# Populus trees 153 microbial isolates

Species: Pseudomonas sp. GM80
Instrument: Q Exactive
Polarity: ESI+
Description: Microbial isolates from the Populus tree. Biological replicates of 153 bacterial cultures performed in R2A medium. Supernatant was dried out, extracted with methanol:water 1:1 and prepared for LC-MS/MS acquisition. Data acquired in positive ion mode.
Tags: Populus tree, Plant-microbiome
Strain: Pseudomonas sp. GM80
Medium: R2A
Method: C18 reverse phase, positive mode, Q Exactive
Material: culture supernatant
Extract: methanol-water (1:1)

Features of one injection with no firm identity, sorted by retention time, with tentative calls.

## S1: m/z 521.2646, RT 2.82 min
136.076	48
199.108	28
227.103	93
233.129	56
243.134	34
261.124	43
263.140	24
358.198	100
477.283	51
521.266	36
Formula: undetermined. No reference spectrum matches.

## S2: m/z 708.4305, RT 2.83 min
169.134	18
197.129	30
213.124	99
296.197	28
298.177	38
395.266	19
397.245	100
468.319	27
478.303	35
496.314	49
Likely CC(C)C(NC(=O)C(NC(=O)C1CCCN1C(=O)C(N)C(C)O)C(C)C)C(=O)NC(C(=O)N1CCCC1C(=O)N1CCCC1C(=O)O)C(C)C or a close isomer (C34H57N7O9, [M+H]+). Class: Polypeptides. (p = 0.80).
Ranked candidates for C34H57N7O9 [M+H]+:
- 0.80 CC(C)C(NC(=O)C(NC(=O)C1CCCN1C(=O)C(N)C(C)O)C(C)C)C(=O)NC(C(=O)N1CCCC1C(=O)N1CCCC1C(=O)O)C(C)C
- 0.20 not listed
Assigned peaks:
- 169.134 = C9H17N2O+
- 197.129 = C10H17N2O2+
- 213.124 = C10H17N2O3+
- 296.197 = C15H26N3O3+
- 496.314 = C24H42N5O6+

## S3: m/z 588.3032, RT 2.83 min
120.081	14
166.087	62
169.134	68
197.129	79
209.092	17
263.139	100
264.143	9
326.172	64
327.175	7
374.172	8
Likely CC(C)C(NC(=O)C1CCCN1)C(=O)NC(CCC(=O)O)C(=O)N1CCCC1C(=O)NC(Cc1ccccc1)C(=O)O or a close isomer (C29H41N5O8, [M+H]+). Class: Polypeptides. (p = 0.80).
Ranked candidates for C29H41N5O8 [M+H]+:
- 0.80 CC(C)C(NC(=O)C1CCCN1)C(=O)NC(CCC(=O)O)C(=O)N1CCCC1C(=O)NC(Cc1ccccc1)C(=O)O
- 0.20 not listed
Assigned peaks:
- 166.087 = C9H12NO2+
- 169.134 = C9H17N2O+
- 197.129 = C10H17N2O2+
- 209.092 = C10H13N2O3+
- 263.139 = C14H19N2O3+
- 326.172 = C15H24N3O5+
- 374.172 = C19H24N3O5+

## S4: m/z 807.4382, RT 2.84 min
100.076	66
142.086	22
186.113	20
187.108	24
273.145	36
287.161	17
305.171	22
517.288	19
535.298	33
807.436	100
By mass alone: 142.086 C7H12NO2+, 100.076 C5H10NO+. Formula: undetermined. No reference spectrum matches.

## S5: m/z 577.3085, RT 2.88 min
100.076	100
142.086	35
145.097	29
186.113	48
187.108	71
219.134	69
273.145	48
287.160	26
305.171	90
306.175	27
By mass alone: 145.097 C6H13N2O2+, 142.086 C7H12NO2+, 100.076 C5H10NO+. Formula: undetermined. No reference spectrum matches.

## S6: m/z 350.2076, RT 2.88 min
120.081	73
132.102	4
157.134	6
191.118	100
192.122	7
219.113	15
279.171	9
Tentatively Ala-Phe-Ile, CCC(C)C(NC(=O)C(Cc1ccccc1)NC(=O)C(C)N)C(=O)O or a related isomer (C18H27N3O4, [M+H]+). (p = 0.51).
Ranked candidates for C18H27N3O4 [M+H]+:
- 0.16 Ala-Phe-Leu, CC(C)CC(NC(=O)C(Cc1ccccc1)NC(=O)C(C)N)C(=O)O
- 0.12 Ala-Phe-Ile, CCC(C)C(NC(=O)C(Cc1ccccc1)NC(=O)C(C)N)C(=O)O
- 0.72 not listed
Assigned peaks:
- 132.102 = C6H14NO2+
- 157.134 = C8H17N2O+
- 191.118 = C11H15N2O+
- 219.113 = C12H15N2O2+
- 279.171 = C15H23N2O3+ (loss of C3H5NO)

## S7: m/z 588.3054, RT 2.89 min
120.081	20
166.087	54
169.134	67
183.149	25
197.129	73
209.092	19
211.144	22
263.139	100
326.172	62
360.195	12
Likely CC(C)C(NC(=O)C1CCCN1)C(=O)NC(CCC(=O)O)C(=O)N1CCCC1C(=O)NC(Cc1ccccc1)C(=O)O or a close isomer (C29H41N5O8, [M+H]+). Class: Polypeptides. (p = 0.78).
Ranked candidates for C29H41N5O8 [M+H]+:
- 0.78 CC(C)C(NC(=O)C1CCCN1)C(=O)NC(CCC(=O)O)C(=O)N1CCCC1C(=O)NC(Cc1ccccc1)C(=O)O
- 0.22 not listed
Assigned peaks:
- 166.087 = C9H12NO2+
- 169.134 = C9H17N2O+
- 183.149 = C10H19N2O+
- 197.129 = C10H17N2O2+
- 209.092 = C10H13N2O3+
- 211.144 = C11H19N2O2+
- 263.139 = C14H19N2O3+
- 326.172 = C15H24N3O5+
- 360.195 = C24H26NO2+

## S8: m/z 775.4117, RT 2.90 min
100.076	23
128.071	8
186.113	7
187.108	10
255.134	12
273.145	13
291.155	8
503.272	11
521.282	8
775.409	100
By mass alone: 128.071 C6H10NO2+, 100.076 C5H10NO+. Formula: undetermined. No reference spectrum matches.

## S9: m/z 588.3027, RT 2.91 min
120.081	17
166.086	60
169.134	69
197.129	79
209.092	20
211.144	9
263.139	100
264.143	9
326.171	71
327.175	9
Likely CC(C)C(NC(=O)C1CCCN1)C(=O)NC(CCC(=O)O)C(=O)N1CCCC1C(=O)NC(Cc1ccccc1)C(=O)O or a close isomer (C29H41N5O8, [M+H]+). Class: Polypeptides. (p = 0.79).
Ranked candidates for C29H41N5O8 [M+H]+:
- 0.79 CC(C)C(NC(=O)C1CCCN1)C(=O)NC(CCC(=O)O)C(=O)N1CCCC1C(=O)NC(Cc1ccccc1)C(=O)O
- 0.21 not listed
Assigned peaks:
- 166.086 = C9H12NO2+
- 169.134 = C9H17N2O+
- 197.129 = C10H17N2O2+
- 209.092 = C10H13N2O3+
- 211.144 = C11H19N2O2+
- 263.139 = C14H19N2O3+
- 326.171 = C15H24N3O5+

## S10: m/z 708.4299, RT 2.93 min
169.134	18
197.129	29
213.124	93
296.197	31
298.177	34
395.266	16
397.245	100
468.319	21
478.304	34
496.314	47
Likely CC(C)C(NC(=O)C(NC(=O)C1CCCN1C(=O)C(N)C(C)O)C(C)C)C(=O)NC(C(=O)N1CCCC1C(=O)N1CCCC1C(=O)O)C(C)C or a close isomer (C34H57N7O9, [M+H]+). (p = 0.80).
Ranked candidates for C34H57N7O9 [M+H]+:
- 0.80 CC(C)C(NC(=O)C(NC(=O)C1CCCN1C(=O)C(N)C(C)O)C(C)C)C(=O)NC(C(=O)N1CCCC1C(=O)N1CCCC1C(=O)O)C(C)C
- 0.20 not listed
Assigned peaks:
- 169.134 = C9H17N2O+
- 197.129 = C10H17N2O2+
- 213.124 = C10H17N2O3+
- 296.197 = C15H26N3O3+
- 395.266 = C20H35N4O4+
- 397.245 = C19H33N4O5+
- 478.304 = C24H40N5O5+
- 496.314 = C24H42N5O6+

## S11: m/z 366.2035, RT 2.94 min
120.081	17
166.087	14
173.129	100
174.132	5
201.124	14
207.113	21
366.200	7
Tentatively Ser-Leu-Phe, CC(C)CC(NC(=O)C(N)CO)C(=O)NC(Cc1ccccc1)C(=O)O or a related isomer (C18H27N3O5, [M+H]+). Class: Polypeptides. (p = 0.52).
Ranked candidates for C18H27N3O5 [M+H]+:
- 0.26 Ser-Leu-Phe, CC(C)CC(NC(=O)C(N)CO)C(=O)NC(Cc1ccccc1)C(=O)O
- 0.07 Ser-Ile-Phe, CCC(C)C(NC(=O)C(N)CO)C(=O)NC(Cc1ccccc1)C(=O)O
- 0.67 not listed
Assigned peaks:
- 166.087 = C9H12NO2+
- 173.129 = C8H17N2O2+
- 201.124 = C9H17N2O3+
- 207.113 = C11H15N2O2+
- 366.200 = C18H28N3O5+ precursor

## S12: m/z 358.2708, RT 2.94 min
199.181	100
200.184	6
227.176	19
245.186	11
C18H36N3O4+; most likely C18H35N3O4 as [M+H]+. No structure assigned. (p = 0.99).
Ranked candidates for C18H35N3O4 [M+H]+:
- 0.17 Leu-leu-leu, CC(C)CC(N)C(=O)NC(CC(C)C)C(=O)NC(CC(C)C)C(=O)O
- 0.03 Ile-Ile-Ile, CCC(C)C(N)C(=O)NC(C(=O)NC(C(=O)O)C(C)CC)C(C)CC
- 0.80 not listed
Assigned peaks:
- 199.181 = C11H23N2O+
- 227.176 = C12H23N2O2+
- 245.186 = C12H25N2O3+

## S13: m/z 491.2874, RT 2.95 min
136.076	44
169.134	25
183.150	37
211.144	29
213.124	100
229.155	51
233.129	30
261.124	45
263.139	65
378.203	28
C25H39N4O6+; most likely C25H38N4O6 as [M+H]+. No structure assigned. This scan alone may not settle the call. (p = 0.88).
Ranked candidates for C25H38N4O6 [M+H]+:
- 0.09 CCC(C)C(N)C(=O)N1CCCC1C(=O)NC(Cc1ccc(O)cc1)C(=O)NC(C(=O)O)C(C)C (in silico)
- 0.07 CC(C)CC(N)C(=O)N1CCCC1C(=O)NC(Cc1ccc(O)cc1)C(=O)NC(C(=O)O)C(C)C (in silico)
- 0.84 not listed
Assigned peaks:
- 169.134 = C9H17N2O+
- 183.150 = C10H19N2O+
- 211.144 = C11H19N2O2+
- 213.124 = C10H17N2O3+
- 229.155 = C11H21N2O3+
- 233.129 = C13H17N2O2+
- 261.124 = C14H17N2O3+
- 263.139 = C14H19N2O3+
- 378.203 = C19H28N3O5+

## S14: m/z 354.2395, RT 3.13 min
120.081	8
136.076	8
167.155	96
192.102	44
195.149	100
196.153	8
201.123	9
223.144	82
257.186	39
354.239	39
C18H32N3O4+; most likely C18H31N3O4 as [M+H]+. No structure assigned. Class: Carboxylic acids and derivatives. (p = 0.90).
Assigned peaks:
- 167.155 = C10H19N2+
- 192.102 = C11H14NO2+
- 195.149 = C11H19N2O+
- 201.123 = C9H17N2O3+
- 223.144 = C12H19N2O2+
- 257.186 = C13H25N2O3+ (loss of C5H7NO)
- 354.239 = C18H32N3O4+ precursor

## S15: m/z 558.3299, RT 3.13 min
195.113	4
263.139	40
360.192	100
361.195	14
Likely CC(C)C(N)C(=O)NC(C(=O)N1CCCC1C(=O)N1CCCC1C(=O)NC(Cc1ccccc1)C(=O)O)C(C)C or a close isomer (C29H43N5O6, [M+H]+). Class: Polypeptides. (p = 0.78).
Ranked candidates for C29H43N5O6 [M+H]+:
- 0.78 CC(C)C(N)C(=O)NC(C(=O)N1CCCC1C(=O)N1CCCC1C(=O)NC(Cc1ccccc1)C(=O)O)C(C)C
- 0.22 not listed
Assigned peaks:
- 195.113 = C10H15N2O2+
- 263.139 = C14H19N2O3+
- 360.192 = C19H26N3O4+

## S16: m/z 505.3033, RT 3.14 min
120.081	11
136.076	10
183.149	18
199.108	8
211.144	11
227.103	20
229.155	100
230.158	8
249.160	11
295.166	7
Tentatively Neuromedin N (1-4), CCC(C)C(N)C(=O)N1CCCC1C(=O)NC(Cc1ccc(O)cc1)C(=O)NC(C(=O)O)C(C)CC or a related isomer (C26H40N4O6, [M+H]+). Class: Polypeptides. (p = 0.52).
Assigned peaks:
- 183.149 = C10H19N2O+
- 199.108 = C9H15N2O3+
- 211.144 = C11H19N2O2+
- 227.103 = C10H15N2O4+
- 229.155 = C11H21N2O3+
- 249.160 = C14H21N2O2+
- 295.166 = C15H23N2O4+

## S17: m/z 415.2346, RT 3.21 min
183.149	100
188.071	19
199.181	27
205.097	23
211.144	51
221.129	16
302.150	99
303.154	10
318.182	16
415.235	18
Tentatively CCC(C)C(N)C(=O)N1CCCC1C(=O)NC(Cc1c[nH]c2ccccc12)C(=O)O or a related isomer (C22H30N4O4, [M+H]+). (p = 0.52).
Ranked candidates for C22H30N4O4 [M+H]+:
- 0.11 CC(C)CC(N)C(=O)N1CCCC1C(=O)NC(Cc1c[nH]c2ccccc12)C(=O)O
- 0.06 CCC(C)C(N)C(=O)N1CCCC1C(=O)NC(Cc1c[nH]c2ccccc12)C(=O)O
- 0.83 not listed
Assigned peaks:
- 183.149 = C10H19N2O+
- 188.071 = C11H10NO2+
- 199.181 = C11H23N2O+
- 205.097 = C11H13N2O2+
- 211.144 = C11H19N2O2+
- 221.129 = C12H17N2O2+
- 302.150 = C16H20N3O3+
- 318.182 = C17H24N3O3+ (loss of C5H7NO)
- 415.235 = C22H31N4O4+ precursor

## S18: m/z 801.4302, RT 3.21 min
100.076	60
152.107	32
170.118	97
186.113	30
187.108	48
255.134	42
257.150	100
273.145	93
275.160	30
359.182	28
By mass alone: 170.118 C9H16NO2+, 152.107 C9H14NO+, 100.076 C5H10NO+. Formula: undetermined. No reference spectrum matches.

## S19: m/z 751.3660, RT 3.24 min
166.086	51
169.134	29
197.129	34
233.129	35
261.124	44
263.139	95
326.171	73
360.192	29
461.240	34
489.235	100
Likely CC(C)C(NC(=O)C1CCCN1C(=O)C(N)Cc1ccc(O)cc1)C(=O)NC(CCC(=O)O)C(=O)N1CCCC1C(=O)NC(Cc1ccccc1)C(=O)O or a close isomer (C38H50N6O10, [M+H]+). (p = 0.78).
Ranked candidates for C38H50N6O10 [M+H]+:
- 0.78 CC(C)C(NC(=O)C1CCCN1C(=O)C(N)Cc1ccc(O)cc1)C(=O)NC(CCC(=O)O)C(=O)N1CCCC1C(=O)NC(Cc1ccccc1)C(=O)O
- 0.22 not listed
Assigned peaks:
- 166.086 = C9H12NO2+
- 169.134 = C9H17N2O+
- 197.129 = C10H17N2O2+
- 233.129 = C13H17N2O2+
- 261.124 = C14H17N2O3+
- 263.139 = C14H19N2O3+
- 326.171 = C15H24N3O5+
- 360.192 = C19H26N3O4+
- 489.235 = C24H33N4O7+

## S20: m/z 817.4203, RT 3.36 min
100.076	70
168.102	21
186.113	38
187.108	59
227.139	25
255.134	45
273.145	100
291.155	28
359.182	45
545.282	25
By mass alone: 100.076 C5H10NO+. Formula: undetermined. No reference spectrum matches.

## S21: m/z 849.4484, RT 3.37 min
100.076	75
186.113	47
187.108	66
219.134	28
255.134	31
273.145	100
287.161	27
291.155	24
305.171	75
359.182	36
Tentative composition C36H74KO19+. Another ion of the same compound would help confirm this. Some main peaks are unassigned, so the spectrum may be mixed.

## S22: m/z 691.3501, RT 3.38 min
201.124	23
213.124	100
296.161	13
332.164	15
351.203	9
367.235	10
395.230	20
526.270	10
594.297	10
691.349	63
Tentative composition C33H51N6O8S+. (p = 0.70).
Assigned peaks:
- 201.124 = C9H17N2O3+
- 213.124 = C10H17N2O3+
- 296.161 = C14H22N3O4+
- 367.235 = C18H31N4O4+
- 395.230 = C19H31N4O5+
- 594.297 = C28H44N5O7S+ (loss of C5H7NO)
- 691.349 = C33H51N6O8S+ precursor

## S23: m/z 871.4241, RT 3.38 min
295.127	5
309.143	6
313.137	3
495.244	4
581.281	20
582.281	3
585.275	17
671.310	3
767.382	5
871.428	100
Formula: undetermined. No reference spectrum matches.

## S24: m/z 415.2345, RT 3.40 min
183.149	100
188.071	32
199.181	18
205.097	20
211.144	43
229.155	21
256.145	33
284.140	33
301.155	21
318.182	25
Tentatively CCC(C)C(NC(=O)C(Cc1c[nH]c2ccccc12)NC(=O)C1CCCN1)C(=O)O or a related isomer (C22H30N4O4, [M+H]+). Class: Carboxylic acids and derivatives. (p = 0.51).
Assigned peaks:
- 183.149 = C10H19N2O+
- 188.071 = C11H10NO2+
- 199.181 = C11H23N2O+
- 205.097 = C11H13N2O2+
- 211.144 = C11H19N2O2+
- 229.155 = C11H21N2O3+
- 256.145 = C15H18N3O+
- 284.140 = C16H18N3O2+
- 301.155 = C17H21N2O3+
- 318.182 = C17H24N3O3+ (loss of C5H7NO)

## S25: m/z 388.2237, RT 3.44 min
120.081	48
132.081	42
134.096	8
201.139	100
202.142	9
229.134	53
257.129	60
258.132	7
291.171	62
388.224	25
C21H30N3O4+; most likely C21H29N3O4 as [M+H]+. No structure assigned. (p = 0.86).
Assigned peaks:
- 132.081 = C9H10N+
- 134.096 = C9H12N+
- 201.139 = C13H17N2+
- 229.134 = C14H17N2O+
- 257.129 = C15H17N2O2+
- 291.171 = C16H23N2O3+ (loss of C5H7NO)
- 388.224 = C21H30N3O4+ precursor

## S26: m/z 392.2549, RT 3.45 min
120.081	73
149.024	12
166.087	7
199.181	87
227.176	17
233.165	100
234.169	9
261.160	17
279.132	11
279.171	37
Tentatively Leu-Ile-Phe, CCC(C)C(NC(=O)C(N)CC(C)C)C(=O)NC(Cc1ccccc1)C(=O)O or a related isomer (C21H33N3O4, [M+H]+). (p = 0.52).
Assigned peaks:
- 149.024 = C8H5O3+
- 166.087 = C9H12NO2+
- 199.181 = C11H23N2O+
- 227.176 = C12H23N2O2+
- 233.165 = C14H21N2O+
- 261.160 = C15H21N2O2+
- 279.171 = C15H23N2O3+

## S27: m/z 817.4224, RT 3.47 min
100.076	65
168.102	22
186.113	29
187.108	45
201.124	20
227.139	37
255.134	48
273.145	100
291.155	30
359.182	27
By mass alone: 100.076 C5H10NO+. Formula: undetermined. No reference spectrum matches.

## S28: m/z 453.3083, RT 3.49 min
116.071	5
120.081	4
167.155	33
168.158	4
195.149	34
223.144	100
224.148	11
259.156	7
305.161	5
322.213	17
Tentative composition C23H41N4O5+. (p = 0.55).
Assigned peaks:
- 116.071 = C5H10NO2+
- 167.155 = C10H19N2+
- 195.149 = C11H19N2O+
- 223.144 = C12H19N2O2+
- 322.213 = C17H28N3O3+

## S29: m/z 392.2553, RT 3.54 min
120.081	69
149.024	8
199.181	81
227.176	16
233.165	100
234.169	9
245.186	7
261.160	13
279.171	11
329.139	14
Tentatively Leu-Ile-Phe, CCC(C)C(NC(=O)C(N)CC(C)C)C(=O)NC(Cc1ccccc1)C(=O)O or a related isomer (C21H33N3O4, [M+H]+). Class: Polypeptides. (p = 0.52).
Assigned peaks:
- 149.024 = C8H5O3+
- 199.181 = C11H23N2O+
- 227.176 = C12H23N2O2+
- 233.165 = C14H21N2O+
- 245.186 = C12H25N2O3+
- 261.160 = C15H21N2O2+
- 279.171 = C15H23N2O3+

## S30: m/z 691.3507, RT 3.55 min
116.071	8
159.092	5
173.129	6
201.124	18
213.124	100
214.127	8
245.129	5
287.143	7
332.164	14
Tentative composition C33H51N6O8S+. Class: Polypeptides. (p = 0.89).
Assigned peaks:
- 116.071 = C5H10NO2+
- 159.092 = C10H11N2+
- 173.129 = C8H17N2O2+
- 201.124 = C9H17N2O3+
- 213.124 = C10H17N2O3+
- 245.129 = C14H17N2O2+

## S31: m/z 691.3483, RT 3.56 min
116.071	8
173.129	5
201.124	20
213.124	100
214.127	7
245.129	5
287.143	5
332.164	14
Tentative composition C33H51N6O8S+. (p = 0.89).
Assigned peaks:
- 116.071 = C5H10NO2+
- 173.129 = C8H17N2O2+
- 201.124 = C9H17N2O3+
- 213.124 = C10H17N2O3+
- 245.129 = C14H17N2O2+

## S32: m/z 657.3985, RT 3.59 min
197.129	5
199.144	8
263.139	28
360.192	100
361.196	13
Likely CC(C)C(N)C(=O)NC(C(=O)NC(C(=O)N1CCCC1C(=O)N1CCCC1C(=O)NC(Cc1ccccc1)C(=O)O)C(C)C)C(C)C or a close isomer (C34H52N6O7, [M+H]+). Class: Polypeptides. (p = 0.72).
Ranked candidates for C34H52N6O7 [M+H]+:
- 0.72 CC(C)C(N)C(=O)NC(C(=O)NC(C(=O)N1CCCC1C(=O)N1CCCC1C(=O)NC(Cc1ccccc1)C(=O)O)C(C)C)C(C)C
- 0.28 not listed
Assigned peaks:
- 197.129 = C10H17N2O2+
- 199.144 = C10H19N2O2+
- 263.139 = C14H19N2O3+
- 360.192 = C19H26N3O4+

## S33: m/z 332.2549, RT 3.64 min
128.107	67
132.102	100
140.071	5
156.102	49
C16H34N3O4+; most likely C16H30N2O4 as [M+NH4]+. No structure assigned. Class: Carboxylic acids and derivatives. (p = 0.78).
Assigned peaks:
- 128.107 = C7H14NO+
- 132.102 = C6H14NO2+
- 140.071 = C7H10NO2+
- 156.102 = C8H14NO2+

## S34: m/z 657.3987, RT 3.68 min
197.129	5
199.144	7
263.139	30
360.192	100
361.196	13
Likely CC(C)C(N)C(=O)NC(C(=O)NC(C(=O)N1CCCC1C(=O)N1CCCC1C(=O)NC(Cc1ccccc1)C(=O)O)C(C)C)C(C)C or a close isomer (C34H52N6O7, [M+H]+). Class: Polypeptides. (p = 0.72).
Ranked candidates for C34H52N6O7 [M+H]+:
- 0.72 CC(C)C(N)C(=O)NC(C(=O)NC(C(=O)N1CCCC1C(=O)N1CCCC1C(=O)NC(Cc1ccccc1)C(=O)O)C(C)C)C(C)C
- 0.28 not listed
Assigned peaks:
- 197.129 = C10H17N2O2+
- 199.144 = C10H19N2O2+
- 263.139 = C14H19N2O3+
- 360.192 = C19H26N3O4+
